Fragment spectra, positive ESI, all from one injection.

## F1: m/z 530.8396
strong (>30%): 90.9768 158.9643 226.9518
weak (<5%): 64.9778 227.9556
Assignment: Likely salt cluster ion: C5H9O12Cl2Na7K+. Elutes at 452 s.

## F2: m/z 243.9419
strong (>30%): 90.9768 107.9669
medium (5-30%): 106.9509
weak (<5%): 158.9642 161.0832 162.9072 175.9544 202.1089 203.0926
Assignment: Reads as inorganic or metal-containing ion. Elutes at 452 s.

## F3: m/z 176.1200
strong (>30%): 135.0790 [C7H9N3+•] 176.1185 [C10H14N3+ (precursor)]
medium (5-30%): 82.0529 93.0449 [C5H5N2+ loss of C5H9N] 94.0528 [C5H6N2+•] 95.0605 [C5H7N2+ loss of C5H7N] 107.9670 134.0713 [C7H8N3+ loss of C3H6] 135.0914 [C8H11N2+ loss of C2H3N] 136.0865 [C7H10N3+ loss of C3H4] 136.0993 [C8H12N2+•] 137.0945 [C7H11N3+•] 158.0712 159.0916 [C10H11N2+ loss of NH3]
weak (<5%): 54.0345 [C3H4N+ loss of C7H10N2] 66.0342 [C4H4N+ loss of C6H10N2] 83.0606 87.0442 90.9766 94.0651 108.0683 [C6H8N2+•] 109.0761 [C6H9N2+ loss of C4H5N] 118.0057 119.0602 [C7H7N2+ loss of C3H7N] 120.0559 [C6H6N3+ loss of C4H8] 133.0763 [C8H9N2+ loss of C2H5N] 135.0026 135.0546 135.0667 148.0870 [C8H10N3+ loss of C2H4] 149.0822 154.0968 159.0665 160.0870 [C9H10N3+ loss of CH4] 161.0822 161.0945
Assignment: Ion formula probably C10H14N3+. Elutes at 453 s.

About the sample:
Organism or sample type: Homo sapiens
Acquired on: Q Exactive
This injection: material: oral cavity swab; method: C18 reverse phase, positive ESI, Q Exactive; time: day 2; extract: ethanol-water (9:1)
Keywords: SEED, untargeted metabolomics, fecal
